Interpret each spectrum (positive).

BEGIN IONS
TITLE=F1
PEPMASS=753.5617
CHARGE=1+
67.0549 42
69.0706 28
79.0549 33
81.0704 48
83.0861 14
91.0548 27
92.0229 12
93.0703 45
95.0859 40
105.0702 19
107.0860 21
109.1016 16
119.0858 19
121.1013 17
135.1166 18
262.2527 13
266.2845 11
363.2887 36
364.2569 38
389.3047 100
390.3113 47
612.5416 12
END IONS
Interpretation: Probably PE O-38:5, C43H78NO7P, as [M+H]+. What was isolated is the M+1 isotope of that ion. (p = 0.77). Retention 15.0 min.

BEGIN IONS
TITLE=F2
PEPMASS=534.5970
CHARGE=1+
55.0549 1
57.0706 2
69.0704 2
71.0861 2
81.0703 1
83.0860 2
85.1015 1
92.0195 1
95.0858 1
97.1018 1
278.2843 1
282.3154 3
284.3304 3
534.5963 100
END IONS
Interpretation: Fragments with one fitting formula: 97.1018 C7H13+, 95.0858 C7H11+, 85.1015 C6H13+, 83.0860 C6H11+, 81.0703 C6H9+, 71.0861 C5H11+, 69.0704 C5H9+, 55.0549 C4H7+. Retention 15.1 min.

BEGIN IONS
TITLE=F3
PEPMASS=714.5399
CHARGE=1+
55.0550 7 C4H7+
67.0549 23 C5H7+
69.0706 18 C5H9+
79.0546 9 C6H7+
81.0704 32 C6H9+
83.0861 13 C6H11+
93.0704 9 C7H9+
95.0859 24 C7H11+
97.0650 9 C6H9O+
97.1015 8 C7H13+
107.0856 4 C8H11+
109.1013 15 C8H13+
121.1012 10 C9H13+
123.1168 4
184.0732 11 C5H15NO4P+
280.2989 12
293.2841 3
337.2730 100
338.2753 8
378.2762 41 C23H38O4+•
573.5240 10 C38H69O3+
714.5406 3 C40H77NO7P+ precursor
END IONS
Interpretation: The ion is C40H77NO7P+. Class: Glycerophospholipids. (p = 0.98). Retention 15.1 min.

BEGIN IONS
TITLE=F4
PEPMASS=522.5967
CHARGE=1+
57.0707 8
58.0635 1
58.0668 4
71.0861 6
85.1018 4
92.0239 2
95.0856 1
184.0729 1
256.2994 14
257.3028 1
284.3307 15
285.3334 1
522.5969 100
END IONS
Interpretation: Best ion formula, uncertain: C36H76N+. The call may need more than this one scan. Retention 15.1 min.

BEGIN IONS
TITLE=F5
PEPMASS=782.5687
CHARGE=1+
67.0550 8 C5H7+
69.0706 4 C5H9+
79.0547 4 C6H7+
81.0704 7 C6H9+
82.0657 7 C5H8N+
86.0969 24 C5H12N+
93.0703 5 C7H9+
95.0859 7 C7H11+
124.9998 10 C2H6O4P+
146.9816 13
184.0732 97 C5H15NO4P+
250.2526 9 C17H32N+
262.2525 100
263.2564 5
280.2629 8
389.3050 7 C25H41O3+
390.3080 10
392.2907 4
584.5759 5
602.5864 16 C40H76NO2+
764.6389 14
782.5629 12 C44H81NO8P+ precursor
END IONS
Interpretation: Best ion formula, uncertain: C44H81NO8P+. Class: Glycerophospholipids. (p = 0.74). Retention 15.6 min.

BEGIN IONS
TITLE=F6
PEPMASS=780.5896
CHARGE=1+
55.0550 6 C4H7+
67.0550 25 C5H7+
69.0706 14 C5H9+
79.0548 17 C6H7+
81.0705 27 C6H9+
83.0861 8 C6H11+
86.0969 7 C5H12N+
91.0546 16 C7H7+
93.0703 21 C7H9+
95.0859 20 C7H11+
105.0702 11 C8H9+
107.0857 10 C8H11+
109.1015 8 C8H13+
119.0857 10 C9H11+
121.1013 12 C9H13+
135.1167 6 C10H15+
184.0731 15 C5H15NO4P+
294.3155 14 C20H40N+
389.3045 100
390.3077 11
392.2919 44 C24H40O4+•
639.5700 9
END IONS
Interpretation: The ion is C45H83NO7P+. Class: Glycerophospholipids. (p = 1.00). Retention 15.6 min.

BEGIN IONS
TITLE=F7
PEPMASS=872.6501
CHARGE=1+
67.0551 6 C5H7+
69.0705 30 C5H9+
71.0737 8
71.0862 16 C5H11+
79.0548 3 C6H7+
81.0704 9 C6H9+
83.0861 27 C6H11+
85.1016 11 C6H13+
86.0969 62 C5H12N+
91.0547 3 C7H7+
92.0211 9
95.0858 9 C7H11+
96.9626 4
97.1016 22 C7H13+
111.1172 8 C8H15+
125.1325 2
146.9816 67 C2H5NaO4P+
184.0737 10
689.5821 20
690.5916 2
813.5790 32 C47H83NaO7P+
872.6495 100 C50H92NNaO7P+ precursor
END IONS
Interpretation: Best ion formula, uncertain: C50H92NNaO7P+. (p = 0.56). Retention 15.7 min.

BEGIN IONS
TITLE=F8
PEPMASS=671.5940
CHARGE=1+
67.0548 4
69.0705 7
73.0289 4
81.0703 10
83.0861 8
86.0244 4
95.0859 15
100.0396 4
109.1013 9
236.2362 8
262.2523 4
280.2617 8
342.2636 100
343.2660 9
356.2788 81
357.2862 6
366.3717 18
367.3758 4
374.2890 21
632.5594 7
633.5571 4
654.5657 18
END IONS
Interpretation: Fragments with one fitting formula: 109.1013 C8H13+, 95.0859 C7H11+, 83.0861 C6H11+, 81.0703 C6H9+, 69.0705 C5H9+. Retention 15.7 min.

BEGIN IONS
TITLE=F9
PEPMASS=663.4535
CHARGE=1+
57.0706 37 C4H9+
67.0550 25 C5H7+
69.0705 15 C5H9+
71.0862 23 C5H11+
81.0703 24 C6H9+
85.1017 17 C6H13+
91.0545 21 C7H7+
95.0859 27 C7H11+
119.0855 13 C9H11+
262.2523 17
269.2261 14 C20H29+
327.0784 48 C18H16O4P+
339.2888 19
341.3044 68
342.3086 16
383.1405 47 C22H24O4P+
439.2025 52
495.2646 100
496.2676 16
551.3304 25 C34H48O4P+
607.3881 36
663.4528 35 C42H64O4P+ precursor
END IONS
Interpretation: The ion is C42H64O4P+. (p = 0.99). Retention 15.9 min.

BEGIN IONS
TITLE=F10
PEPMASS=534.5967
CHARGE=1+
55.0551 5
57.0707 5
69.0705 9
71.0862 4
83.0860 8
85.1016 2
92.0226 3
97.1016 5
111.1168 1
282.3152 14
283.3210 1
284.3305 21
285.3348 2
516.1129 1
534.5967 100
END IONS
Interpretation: Fragments with one fitting formula: 111.1168 C8H15+, 97.1016 C7H13+, 85.1016 C6H13+, 83.0860 C6H11+, 71.0862 C5H11+, 69.0705 C5H9+. Retention 15.9 min.

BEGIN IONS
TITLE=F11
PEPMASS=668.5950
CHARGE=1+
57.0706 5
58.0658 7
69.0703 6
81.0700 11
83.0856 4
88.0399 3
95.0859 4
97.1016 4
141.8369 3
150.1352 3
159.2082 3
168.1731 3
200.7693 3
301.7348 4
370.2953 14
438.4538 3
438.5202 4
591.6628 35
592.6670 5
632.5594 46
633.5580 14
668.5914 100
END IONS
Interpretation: Fragments with one fitting formula: 97.1016 C7H13+, 95.0859 C7H11+, 88.0399 C3H6NO2+, 83.0856 C6H11+, 81.0700 C6H9+, 69.0703 C5H9+, 58.0658 C3H8N+. Retention 16.2 min.

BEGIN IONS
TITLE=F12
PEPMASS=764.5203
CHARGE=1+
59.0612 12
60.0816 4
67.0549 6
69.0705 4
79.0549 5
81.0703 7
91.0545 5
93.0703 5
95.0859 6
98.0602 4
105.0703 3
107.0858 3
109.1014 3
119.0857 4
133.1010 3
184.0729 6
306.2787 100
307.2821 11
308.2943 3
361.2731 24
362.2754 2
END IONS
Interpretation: Best ion formula, uncertain: C43H75NO8P+. Retention 16.2 min.

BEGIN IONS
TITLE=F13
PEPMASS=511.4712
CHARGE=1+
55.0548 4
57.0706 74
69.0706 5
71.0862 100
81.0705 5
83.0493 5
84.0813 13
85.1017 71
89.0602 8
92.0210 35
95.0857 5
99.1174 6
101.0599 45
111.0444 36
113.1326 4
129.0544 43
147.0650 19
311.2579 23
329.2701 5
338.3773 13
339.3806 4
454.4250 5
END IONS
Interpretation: Fragments with one fitting formula: 111.0444 C6H7O2+, 101.0599 C5H9O2+, 99.1174 C7H15+, 89.0602 C4H9O2+, 85.1017 C6H13+, 84.0813 C5H10N+, 71.0862 C5H11+, 69.0706 C5H9+. Retention 16.2 min.

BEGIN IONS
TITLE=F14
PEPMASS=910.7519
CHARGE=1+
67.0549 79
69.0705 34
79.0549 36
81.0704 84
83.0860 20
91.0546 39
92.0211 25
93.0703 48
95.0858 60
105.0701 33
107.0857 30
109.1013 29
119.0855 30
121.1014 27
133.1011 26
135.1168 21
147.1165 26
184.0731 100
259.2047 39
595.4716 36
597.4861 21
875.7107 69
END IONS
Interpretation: Fragments with one fitting formula: 135.1168 C10H15+, 133.1011 C10H13+, 121.1014 C9H13+, 119.0855 C9H11+, 109.1013 C8H13+, 107.0857 C8H11+, 105.0701 C8H9+, 95.0858 C7H11+, 93.0703 C7H9+, 91.0546 C7H7+, 83.0860 C6H11+, 81.0704 C6H9+, 79.0549 C6H7+, 69.0705 C5H9+, 67.0549 C5H7+. Often a marker: 91.0546 (benzyl or tropylium); isomers are possible. Retention 16.2 min.

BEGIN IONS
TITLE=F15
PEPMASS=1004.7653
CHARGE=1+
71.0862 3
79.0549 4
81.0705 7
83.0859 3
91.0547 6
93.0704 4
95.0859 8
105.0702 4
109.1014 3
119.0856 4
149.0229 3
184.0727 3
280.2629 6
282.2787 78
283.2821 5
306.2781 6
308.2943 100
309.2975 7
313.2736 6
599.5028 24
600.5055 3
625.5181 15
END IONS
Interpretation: Best ion formula, uncertain: C59H107NO9P+. Retention 16.2 min.

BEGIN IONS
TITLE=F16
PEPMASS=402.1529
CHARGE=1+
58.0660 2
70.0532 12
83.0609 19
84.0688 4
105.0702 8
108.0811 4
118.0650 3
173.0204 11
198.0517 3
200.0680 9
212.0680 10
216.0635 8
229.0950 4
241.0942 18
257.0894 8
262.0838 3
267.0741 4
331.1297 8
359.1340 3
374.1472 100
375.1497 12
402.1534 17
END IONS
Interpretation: Fragments with one fitting formula: 105.0702 C8H9+, 83.0609 C4H7N2+. Retention 16.3 min.

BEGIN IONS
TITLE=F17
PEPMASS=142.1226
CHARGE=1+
57.0705 2
58.0659 42 C3H8N+
60.0451 5 C2H6NO+
71.0609 6
72.0450 4 C3H6NO+
83.0495 6 C5H7O+
83.0862 8 C6H11+
84.0813 100 C5H10N+
85.0845 2
92.0210 7
98.9843 5
99.0809 2
100.1123 5 C6H14N+
100.9371 4
142.1226 70 C8H16NO+ precursor
END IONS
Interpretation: Likely formula C8H15NO ([M+H]+, ion C8H16NO+). (p = 0.71). Retention 16.3 min.

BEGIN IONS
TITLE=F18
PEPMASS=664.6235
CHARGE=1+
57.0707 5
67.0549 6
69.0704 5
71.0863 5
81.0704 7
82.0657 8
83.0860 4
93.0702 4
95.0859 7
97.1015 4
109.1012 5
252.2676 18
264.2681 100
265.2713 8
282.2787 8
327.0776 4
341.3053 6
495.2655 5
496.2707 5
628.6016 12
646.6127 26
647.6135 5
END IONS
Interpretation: The ion is C42H82NO4+. Retention 16.4 min.

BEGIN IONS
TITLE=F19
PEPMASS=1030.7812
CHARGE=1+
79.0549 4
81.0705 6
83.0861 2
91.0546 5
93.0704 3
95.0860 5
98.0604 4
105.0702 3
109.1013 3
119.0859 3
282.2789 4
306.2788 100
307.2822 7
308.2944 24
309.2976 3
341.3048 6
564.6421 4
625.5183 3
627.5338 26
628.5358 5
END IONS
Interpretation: Best ion formula, uncertain: C61H109NO9P+. Retention 16.4 min.

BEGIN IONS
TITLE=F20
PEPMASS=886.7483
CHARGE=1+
67.0549 32 C5H7+
69.0706 16 C5H9+
71.0861 10 C5H11+
79.0547 19 C6H7+
81.0704 40 C6H9+
83.0859 15 C6H11+
91.0546 12 C7H7+
93.0703 27 C7H9+
95.0860 38 C7H11+
107.0858 18 C8H11+
109.1015 15 C8H13+
116.9680 73
121.1012 15 C9H13+
135.1166 18 C10H15+
184.0730 20 C9H12O4+•
195.0358 100
261.2206 19
571.4703 12
573.4933 15
597.4846 12
851.7097 41
852.7054 11
END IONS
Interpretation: Best ion formula, uncertain: C55H100NO7+. (p = 0.80). Retention 16.4 min.

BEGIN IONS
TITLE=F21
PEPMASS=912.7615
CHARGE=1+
67.0549 69 C5H7+
69.0705 33 C5H9+
79.0548 54 C6H7+
81.0704 94 C6H9+
83.0861 23 C6H11+
91.0542 26 C7H7+
93.0702 57 C7H9+
95.0859 76 C7H11+
105.0701 33 C8H9+
107.0858 28 C8H11+
109.1015 39 C8H13+
121.1010 41 C9H13+
131.0855 22 C10H11+
133.1010 20 C10H13+
135.1163 24 C10H15+
259.2048 20
261.2222 21 C18H29O+
595.4713 21
597.4880 41 C39H65O4+
599.5033 26 C39H67O4+
877.7245 100
878.7241 20 C56H96NO6+
END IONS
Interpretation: The ion is C57H102NO7+. Class: Glycerolipids. (p = 0.93). Retention 16.5 min.

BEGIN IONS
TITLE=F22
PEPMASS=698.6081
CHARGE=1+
67.0549 7 C5H7+
69.0705 9 C5H9+
81.0704 19 C6H9+
83.0860 9 C6H11+
93.0703 8 C7H9+
95.0859 22 C7H11+
97.1016 8 C7H13+
105.0700 7 C8H9+
107.0858 10 C8H11+
109.1014 19 C8H13+
119.0856 8 C9H11+
121.1011 10 C9H13+
123.1168 9 C9H15+
133.1012 9 C10H13+
135.1167 20 C10H15+
147.1166 30 C11H15+
149.1324 11 C11H17+
161.1322 24 C12H17+
175.1479 12 C13H19+
282.2788 20
369.3511 100
370.3546 12
END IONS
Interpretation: Likely formula C45H76O4 ([M+NH4]+, ion C45H80NO4+). (p = 0.79). Retention 16.6 min.

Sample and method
Organism or sample type: Homo sapiens
Acquired on: Q-Exactive MS
Study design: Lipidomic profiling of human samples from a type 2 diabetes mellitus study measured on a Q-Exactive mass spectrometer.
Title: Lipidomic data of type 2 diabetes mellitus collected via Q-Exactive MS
